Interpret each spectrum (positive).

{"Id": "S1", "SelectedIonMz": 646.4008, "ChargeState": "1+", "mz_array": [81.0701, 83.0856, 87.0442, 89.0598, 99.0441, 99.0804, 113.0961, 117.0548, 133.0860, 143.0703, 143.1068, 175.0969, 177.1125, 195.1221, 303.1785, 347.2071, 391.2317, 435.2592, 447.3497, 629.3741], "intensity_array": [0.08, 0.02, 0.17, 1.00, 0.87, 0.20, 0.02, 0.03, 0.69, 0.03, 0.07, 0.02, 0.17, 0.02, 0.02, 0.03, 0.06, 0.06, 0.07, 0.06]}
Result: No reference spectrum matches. No formula scored well. Low-mass fragments fit 143.1068 C8H15O2+, 133.0860 C6H13O3+, 99.0804 C6H11O+, 99.0441 C5H7O2+, 89.0598 C4H9O2+, 87.0442 C4H7O2+, 81.0701 C6H9+. Commonly read as 133.0860 (polyethylene glycol unit), 89.0598 (polyethylene glycol unit), though other structures fit. Retention 6.8 min.

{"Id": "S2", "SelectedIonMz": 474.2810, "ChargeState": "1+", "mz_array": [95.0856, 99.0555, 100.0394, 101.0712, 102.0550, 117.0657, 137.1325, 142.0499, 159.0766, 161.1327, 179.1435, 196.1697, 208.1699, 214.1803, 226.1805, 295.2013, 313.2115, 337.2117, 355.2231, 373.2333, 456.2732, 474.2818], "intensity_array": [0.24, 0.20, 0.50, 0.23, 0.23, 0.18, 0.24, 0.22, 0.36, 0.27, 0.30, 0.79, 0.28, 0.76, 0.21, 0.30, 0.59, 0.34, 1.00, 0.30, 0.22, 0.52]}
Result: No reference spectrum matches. No formula scored well. Low-mass fragments fit 161.1327 C12H17+, 159.0766 C6H11N2O3+, 142.0499 C6H8NO3+, 137.1325 C10H17+, 117.0657 C4H9N2O2+, 102.0550 C4H8NO2+, 101.0712 C4H9N2O+, 100.0394 C4H6NO2+, 99.0555 C4H7N2O+, 95.0856 C7H11+. Retention 6.8 min.

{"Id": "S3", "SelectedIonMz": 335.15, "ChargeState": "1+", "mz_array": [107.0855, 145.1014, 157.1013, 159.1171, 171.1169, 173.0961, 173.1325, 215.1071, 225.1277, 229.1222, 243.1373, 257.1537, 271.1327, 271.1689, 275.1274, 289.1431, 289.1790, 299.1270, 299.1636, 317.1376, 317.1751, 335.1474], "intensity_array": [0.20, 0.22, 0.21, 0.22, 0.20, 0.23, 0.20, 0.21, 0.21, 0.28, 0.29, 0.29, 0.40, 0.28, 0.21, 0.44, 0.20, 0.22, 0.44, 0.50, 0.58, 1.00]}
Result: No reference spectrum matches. No formula scored well. Low-mass fragments fit 173.1325 C13H17+, 171.1169 C13H15+, 159.1171 C12H15+, 157.1013 C12H13+, 145.1014 C11H13+, 107.0855 C8H11+. Retention 6.7 min.

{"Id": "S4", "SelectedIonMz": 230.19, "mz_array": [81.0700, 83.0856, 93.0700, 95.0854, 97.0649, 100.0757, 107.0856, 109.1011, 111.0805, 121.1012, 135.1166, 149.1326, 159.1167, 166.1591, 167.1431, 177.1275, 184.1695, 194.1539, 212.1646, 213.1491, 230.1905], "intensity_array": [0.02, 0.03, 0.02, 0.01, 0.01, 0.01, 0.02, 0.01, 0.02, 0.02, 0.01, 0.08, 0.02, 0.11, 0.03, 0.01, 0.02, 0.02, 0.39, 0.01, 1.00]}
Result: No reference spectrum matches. No formula scored well. Low-mass fragments fit 149.1326 C11H17+, 93.0700 C7H9+, 83.0856 C6H11+, 81.0700 C6H9+. Retention 6.7 min.

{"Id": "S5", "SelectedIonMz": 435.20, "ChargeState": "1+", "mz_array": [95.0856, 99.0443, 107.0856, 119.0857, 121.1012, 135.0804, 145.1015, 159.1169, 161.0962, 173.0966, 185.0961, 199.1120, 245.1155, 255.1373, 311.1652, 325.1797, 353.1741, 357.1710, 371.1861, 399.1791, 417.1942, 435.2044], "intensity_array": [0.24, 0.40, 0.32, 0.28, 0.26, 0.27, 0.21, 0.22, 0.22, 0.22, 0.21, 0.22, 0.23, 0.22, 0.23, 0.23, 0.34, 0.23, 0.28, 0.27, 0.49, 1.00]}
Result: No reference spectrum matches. No formula scored well. Low-mass fragments fit 159.1169 C12H15+, 145.1015 C11H13+, 135.0804 C9H11O+, 121.1012 C9H13+, 119.0857 C9H11+, 107.0856 C8H11+, 99.0443 C5H7O2+, 95.0856 C7H11+. Retention 6.9 min.

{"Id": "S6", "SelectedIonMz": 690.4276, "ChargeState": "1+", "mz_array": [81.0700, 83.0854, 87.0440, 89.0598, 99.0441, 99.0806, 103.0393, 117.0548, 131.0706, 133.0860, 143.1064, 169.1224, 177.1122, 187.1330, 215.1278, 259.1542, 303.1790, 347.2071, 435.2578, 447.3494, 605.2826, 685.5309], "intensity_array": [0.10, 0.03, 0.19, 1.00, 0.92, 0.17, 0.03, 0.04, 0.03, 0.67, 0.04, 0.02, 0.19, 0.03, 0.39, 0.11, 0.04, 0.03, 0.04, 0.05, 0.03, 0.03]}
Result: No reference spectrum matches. No formula scored well. Low-mass fragments fit 133.0860 C6H13O3+, 99.0806 C6H11O+, 99.0441 C5H7O2+, 89.0598 C4H9O2+, 87.0440 C4H7O2+, 81.0700 C6H9+. Commonly read as 133.0860 (polyethylene glycol unit), 89.0598 (polyethylene glycol unit), though other structures fit. Retention 6.9 min.

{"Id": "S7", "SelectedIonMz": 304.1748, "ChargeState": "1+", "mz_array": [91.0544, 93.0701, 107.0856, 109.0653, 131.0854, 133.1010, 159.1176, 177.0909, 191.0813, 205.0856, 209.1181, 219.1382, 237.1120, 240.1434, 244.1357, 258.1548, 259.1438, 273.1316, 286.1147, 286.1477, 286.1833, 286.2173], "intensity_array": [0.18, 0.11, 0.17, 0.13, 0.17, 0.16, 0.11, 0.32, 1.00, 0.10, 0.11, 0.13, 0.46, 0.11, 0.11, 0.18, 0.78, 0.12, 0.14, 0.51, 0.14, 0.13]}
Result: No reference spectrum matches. No formula scored well. Low-mass fragments fit 133.1010 C10H13+, 131.0854 C10H11+, 109.0653 C7H9O+, 107.0856 C8H11+, 93.0701 C7H9+, 91.0544 C7H7+. Commonly read as 91.0544 (benzyl or tropylium), though other structures fit. Retention 6.9 min.

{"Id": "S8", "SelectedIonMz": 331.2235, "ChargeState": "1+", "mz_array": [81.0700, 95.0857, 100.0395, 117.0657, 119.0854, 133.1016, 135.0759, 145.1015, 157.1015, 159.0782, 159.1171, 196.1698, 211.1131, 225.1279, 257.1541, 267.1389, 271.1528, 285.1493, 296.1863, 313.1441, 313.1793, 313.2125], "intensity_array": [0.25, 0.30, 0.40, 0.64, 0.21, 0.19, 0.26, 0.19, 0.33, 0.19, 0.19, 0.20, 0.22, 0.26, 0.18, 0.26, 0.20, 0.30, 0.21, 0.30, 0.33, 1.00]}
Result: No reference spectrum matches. No formula scored well. Low-mass fragments fit 133.1016 C10H13+, 119.0854 C9H11+, 117.0657 C4H9N2O2+, 100.0395 C4H6NO2+, 95.0857 C7H11+, 81.0700 C6H9+. Retention 6.8 min.

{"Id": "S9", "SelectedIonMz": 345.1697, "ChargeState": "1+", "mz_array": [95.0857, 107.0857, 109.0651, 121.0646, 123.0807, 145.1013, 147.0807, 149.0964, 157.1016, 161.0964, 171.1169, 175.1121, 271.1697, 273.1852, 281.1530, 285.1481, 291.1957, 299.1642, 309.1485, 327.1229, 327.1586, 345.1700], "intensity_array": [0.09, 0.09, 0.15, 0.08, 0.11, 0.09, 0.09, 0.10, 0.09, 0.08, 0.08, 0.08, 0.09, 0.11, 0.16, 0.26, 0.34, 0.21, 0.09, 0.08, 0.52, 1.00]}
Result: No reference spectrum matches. No formula scored well. Low-mass fragments fit 171.1169 C13H15+, 157.1016 C12H13+, 149.0964 C10H13O+, 145.1013 C11H13+, 123.0807 C8H11O+, 121.0646 C8H9O+, 109.0651 C7H9O+, 107.0857 C8H11+, 95.0857 C7H11+. Retention 6.8 min.

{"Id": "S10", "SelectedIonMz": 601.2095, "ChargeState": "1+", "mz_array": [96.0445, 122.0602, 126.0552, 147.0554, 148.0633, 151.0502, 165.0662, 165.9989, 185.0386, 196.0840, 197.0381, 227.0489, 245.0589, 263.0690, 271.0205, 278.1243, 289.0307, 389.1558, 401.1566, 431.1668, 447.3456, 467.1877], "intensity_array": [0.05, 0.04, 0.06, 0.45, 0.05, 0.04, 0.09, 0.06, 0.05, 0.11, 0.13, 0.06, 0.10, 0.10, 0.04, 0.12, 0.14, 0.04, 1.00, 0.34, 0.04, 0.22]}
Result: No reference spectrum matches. No formula scored well. Low-mass fragments fit 126.0552 C6H8NO2+, 96.0445 C5H6NO+. Retention 6.7 min.

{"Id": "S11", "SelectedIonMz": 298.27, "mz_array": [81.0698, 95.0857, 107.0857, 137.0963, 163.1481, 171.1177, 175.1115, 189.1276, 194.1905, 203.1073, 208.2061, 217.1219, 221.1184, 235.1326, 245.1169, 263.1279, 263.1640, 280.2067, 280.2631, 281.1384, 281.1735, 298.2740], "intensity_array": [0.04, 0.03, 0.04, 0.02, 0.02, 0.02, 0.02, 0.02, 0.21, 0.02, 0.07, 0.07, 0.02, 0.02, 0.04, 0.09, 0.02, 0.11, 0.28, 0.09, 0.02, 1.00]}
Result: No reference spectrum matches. No formula scored well. Low-mass fragments fit 95.0857 C7H11+, 81.0698 C6H9+. Retention 6.9 min.

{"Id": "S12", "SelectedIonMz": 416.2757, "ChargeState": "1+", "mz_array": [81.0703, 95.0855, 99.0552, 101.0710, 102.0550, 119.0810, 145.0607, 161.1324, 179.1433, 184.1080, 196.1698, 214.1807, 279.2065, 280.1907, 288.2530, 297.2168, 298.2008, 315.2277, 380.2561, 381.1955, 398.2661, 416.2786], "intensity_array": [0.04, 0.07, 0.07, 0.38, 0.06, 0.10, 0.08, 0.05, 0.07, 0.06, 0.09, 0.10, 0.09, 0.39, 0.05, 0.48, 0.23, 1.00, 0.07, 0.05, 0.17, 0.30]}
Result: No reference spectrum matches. No formula scored well. Low-mass fragments fit 145.0607 C5H9N2O3+, 119.0810 C4H11N2O2+, 102.0550 C4H8NO2+, 101.0710 C4H9N2O+, 99.0552 C4H7N2O+, 95.0855 C7H11+. Retention 6.6 min.

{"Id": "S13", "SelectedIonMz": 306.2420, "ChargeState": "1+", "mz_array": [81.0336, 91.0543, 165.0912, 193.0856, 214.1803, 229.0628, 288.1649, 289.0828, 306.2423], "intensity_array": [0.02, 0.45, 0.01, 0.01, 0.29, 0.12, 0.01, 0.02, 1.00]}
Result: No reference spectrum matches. No formula scored well. Low-mass fragments fit 91.0543 C7H7+. Commonly read as 91.0543 (benzyl or tropylium), though other structures fit. Retention 6.9 min.

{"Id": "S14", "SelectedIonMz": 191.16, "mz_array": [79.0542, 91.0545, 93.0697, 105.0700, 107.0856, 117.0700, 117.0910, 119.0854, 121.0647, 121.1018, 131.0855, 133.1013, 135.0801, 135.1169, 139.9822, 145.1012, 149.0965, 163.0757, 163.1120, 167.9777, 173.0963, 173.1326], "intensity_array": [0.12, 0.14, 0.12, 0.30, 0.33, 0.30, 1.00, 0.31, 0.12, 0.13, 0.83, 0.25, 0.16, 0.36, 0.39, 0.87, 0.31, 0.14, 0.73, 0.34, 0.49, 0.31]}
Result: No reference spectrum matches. No formula scored well. Retention 6.8 min.

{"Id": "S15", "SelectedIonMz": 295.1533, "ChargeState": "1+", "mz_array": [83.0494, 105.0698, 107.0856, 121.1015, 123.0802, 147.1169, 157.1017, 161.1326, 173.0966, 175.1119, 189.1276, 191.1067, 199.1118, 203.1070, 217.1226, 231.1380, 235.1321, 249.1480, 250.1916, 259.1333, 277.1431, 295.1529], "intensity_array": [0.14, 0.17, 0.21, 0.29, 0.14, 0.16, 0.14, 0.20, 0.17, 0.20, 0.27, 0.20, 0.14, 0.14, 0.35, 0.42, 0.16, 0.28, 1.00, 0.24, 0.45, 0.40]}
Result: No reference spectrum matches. No formula scored well. Low-mass fragments fit 161.1326 C12H17+, 157.1017 C12H13+, 147.1169 C11H15+, 123.0802 C8H11O+, 121.1015 C9H13+, 107.0856 C8H11+, 105.0698 C8H9+, 83.0494 C5H7O+. Retention 7.0 min.

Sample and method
Source given for the study: environmental samples
Acquired on: Q Exactive
Study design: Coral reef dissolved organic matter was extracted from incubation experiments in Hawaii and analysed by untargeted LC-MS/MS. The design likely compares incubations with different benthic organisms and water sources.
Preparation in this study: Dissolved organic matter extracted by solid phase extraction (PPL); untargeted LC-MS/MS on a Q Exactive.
Setting: coral reef incubation experiment
Material: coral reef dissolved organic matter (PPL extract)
Extract: solid phase extraction PPL
Title: Coral reef DOM - REACTOME Hawaii 2017
